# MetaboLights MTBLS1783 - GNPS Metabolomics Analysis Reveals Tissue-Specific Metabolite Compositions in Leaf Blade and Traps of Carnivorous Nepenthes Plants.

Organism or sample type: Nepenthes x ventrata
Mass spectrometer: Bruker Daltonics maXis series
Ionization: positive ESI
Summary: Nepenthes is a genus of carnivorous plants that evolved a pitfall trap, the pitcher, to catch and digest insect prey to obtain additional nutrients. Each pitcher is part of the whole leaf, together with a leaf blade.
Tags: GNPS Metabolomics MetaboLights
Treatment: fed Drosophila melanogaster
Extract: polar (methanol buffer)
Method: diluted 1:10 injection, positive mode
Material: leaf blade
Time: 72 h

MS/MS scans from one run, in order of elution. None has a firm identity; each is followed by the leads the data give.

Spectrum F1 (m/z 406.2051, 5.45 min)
61.028:9[C2H5O2+] 79.054:9[C6H7+] 81.034:15[C5H5O+] 85.029:25[C4H5O2+] 85.065:25[C5H9O+] 86.067:10 87.043:8[C4H7O2+] 90.889:8 91.056:7 97.064:8[C6H9O+] 107.086:30[C8H11+] 117.070:8[C9H9+] 119.086:13[C9H11+] 123.049:14 125.059:13[C7H9O2+] 130.079:10 131.085:38[C10H11+] 135.115:10 137.095:23[C9H13O+] 145.106:7 145.134:8 149.095:19[C10H13O+] 165.093:8 167.024:8 167.107:11[C10H15O2+] 173.096:9[C12H13O+] 191.104:22 192.107:11 209.118:31[C12H17O3+ (C6H15NO6 lost)] 209.170:13 210.122:8 210.168:11 210.985:8 227.128:100[C12H19O4+ (C6H13NO5 lost)] 228.128:30 229.128:8
-> Likely 12:4+3O fatty acyl hexoside, O=C(O)CC1CCC(=O)C1CC=CCCOC1OC(CO)C(O)C(O)C1O or a close isomer (C18H28O9, [M+NH4]+). Likely class: Fatty Acyls. Confidence 0.80.
Candidates for C18H28O9 [M+NH4]+, with the chance of each: 12:4+3O fatty acyl hexoside, O=C(O)CC1CCC(=O)C1CC=CCCOC1OC(CO)C(O)C(O)C1O 0.36; O=C(O)CC1CCC(=O)C1CC=CCCOC1C(CO)OC(O)C(O)C1O 0.13; O=C(O)CC1CCC(=O)C1CC=CCCOCC1OC(O)C(O)C(O)C1O 0.05; O=C(O)CC1CCC(=O)C1CC=CCCOC1(O)C(CO)OCC(O)C1O 0.05; beta-Glucopyranosyl-11-hydroxyjasmonic acid, CC(C=CCC1C(=O)CCC1CC(=O)O)OC1OC(CO)C(O)C(O)C1O 0.04; not listed 0.37

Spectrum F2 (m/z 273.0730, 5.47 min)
67.067:12 77.038:7[C6H5+ (C9H8O5 lost)] 105.047:13 123.043:100[C7H7O2+ (C8H6O3 lost)] 136.115:6 147.043:10[C9H7O2+ (C6H6O3 lost)] 151.036:10 152.061:14[C12H8+•] 189.058:10 256.070:10
-> Best ion formula, uncertain: C15H13O5+. A better scan would help confirm this. Confidence 0.74.

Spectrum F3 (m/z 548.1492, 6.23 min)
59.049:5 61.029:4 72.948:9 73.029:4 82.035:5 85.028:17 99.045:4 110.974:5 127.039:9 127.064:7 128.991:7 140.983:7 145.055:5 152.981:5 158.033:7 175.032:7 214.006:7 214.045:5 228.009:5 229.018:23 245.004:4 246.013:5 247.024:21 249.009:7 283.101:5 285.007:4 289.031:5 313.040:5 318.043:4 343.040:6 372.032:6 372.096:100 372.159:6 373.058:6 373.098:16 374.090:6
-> By mass alone: 85.028 C4H5O2+, 59.049 C3H7O+.

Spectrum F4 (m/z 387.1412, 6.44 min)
78.052:8 94.039:4 137.059:100[C8H9O2+] 138.062:16 153.055:7[C8H9O3+] 155.058:7 167.072:7 181.051:6 191.070:7[C11H11O3+ (C10H12O4 lost)] 221.029:6 325.104:5[C19H17O5+ (C2H6O2 lost)] 343.977:11 357.138:10 387.141:24[C21H23O7+ precursor]
-> The ion is C21H23O7+. A better scan would help confirm this. Confidence 0.90.

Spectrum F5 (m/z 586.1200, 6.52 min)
69.012:8 74.011:10 123.042:27 135.041:11 139.038:11[C7H7O3+] 140.046:13[C7H8O3+•] 147.040:10 153.018:100[C7H5O4+] 154.022:26 155.024:9 163.038:19[C9H7O3+] 165.054:10[C9H9O3+] 167.036:7 177.053:9 206.049:11[C7H12NO4S+] 207.072:7 217.051:7[C12H9O4+] 224.757:10 232.050:10 247.058:26 271.057:34[C19H11S+] 272.065:11 273.059:11 283.058:8 287.046:9 305.064:9 313.092:6 340.075:12 358.075:8 361.069:9[C21H13O6+] 364.062:11 393.055:8 434.084:10 441.083:12 510.104:7[C22H24NO11S+ (C2H4O3 lost)] 536.126:7
-> Best ion formula, uncertain: C24H28NO14S+. A better scan would help confirm this. Confidence 0.72.

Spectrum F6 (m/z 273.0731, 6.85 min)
51.023:5[C4H3+] 58.068:5 77.037:12 89.039:12[C7H5+ (C8H8O5 lost)] 113.009:7 123.044:100[C7H7O2+ (C8H6O3 lost)] 123.078:5 124.049:5 132.074:5 147.044:7[C9H7O2+ (C6H6O3 lost)] 148.054:4 152.060:5 161.083:9 163.075:3 169.063:7 180.064:3 189.052:11 200.083:5 209.063:4 243.003:4
-> Ion C15H13O5+, likely [M+H]+ of C15H12O5; structure open. A better scan would help confirm this. Confidence 0.73.
Candidates, with the chance of each: Naringenin chalcone, O=C(C=Cc1ccc(O)cc1)c1c(O)cc(O)cc1O as [M+H]+ 0.08; epicatechin, Oc1cc(O)c2c(c1)OC(c1ccc(O)c(O)c1)C(O)C2 as [M+H-H2O]+ 0.03; not listed 0.89

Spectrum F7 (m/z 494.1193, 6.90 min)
84.044:48[C4H6NO+] 130.054:13 133.034:10 145.064:9[C10H9O+] 153.064:11 155.080:8[C7H11N2O2+] 161.045:8[C6H9O5+] 181.062:9 187.038:10 188.879:11 189.054:10[C11H9O3+] 191.069:10 193.035:8[C6H9O7+] 204.065:30[C11H10NO3+] 204.111:10 215.058:11[C6H15O6S+] 216.065:100 217.033:12[C8H9O7+] 217.068:12 228.067:13[C10H14NO3S+] 229.070:27[C10H13O6+] 230.081:16 235.039:12 244.044:53 245.025:54[C13H9O3S+] 246.057:22 247.034:10 262.050:29 294.085:8 328.066:15 347.068:36 348.073:9 365.081:85[C16H17N2O6S+ (C5H7NO3 lost)] 366.084:8 419.089:45[C19H19N2O7S+ (C2H5NO2 lost)] 494.121:56[C21H24N3O9S+ precursor]
-> Best ion formula, uncertain: C21H24N3O9S+. Confidence 0.55.
Candidates for C21H23N3O9S [M+H]+, with the chance of each: CC1=C(SCC(NC(=O)CCC(N)C(=O)O)C(=O)NCC(=O)O)C(=O)c2c(O)cccc2C1=O 0.12; not listed 0.88

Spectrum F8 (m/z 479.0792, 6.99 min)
71.015:11 85.027:9[C4H5O2+] 113.025:12 153.020:12 159.028:6[C6H7O5+] 162.029:7 165.015:10 208.067:9 270.855:6 303.050:100[C15H11O7+ (C6H8O6 lost)] 303.090:5 303.908:4 304.053:24 388.956:8
-> [M+H]+ of C21H18O13; a weak lead is Quercetin-3-O-glucuronide, O=C(O)C1OC(Oc2c(-c3ccc(O)c(O)c3)oc3cc(O)cc(O)c3c2=O)C(O)C(O)C1O or something close to it. A better scan would help confirm this. Confidence 0.56.
Candidates for C21H18O13 [M+H]+, with the chance of each: Quercetin-3-O-glucuronide, O=C(O)C1OC(Oc2c(-c3ccc(O)c(O)c3)oc3cc(O)cc(O)c3c2=O)C(O)C(O)C1O 0.35; not listed 0.65
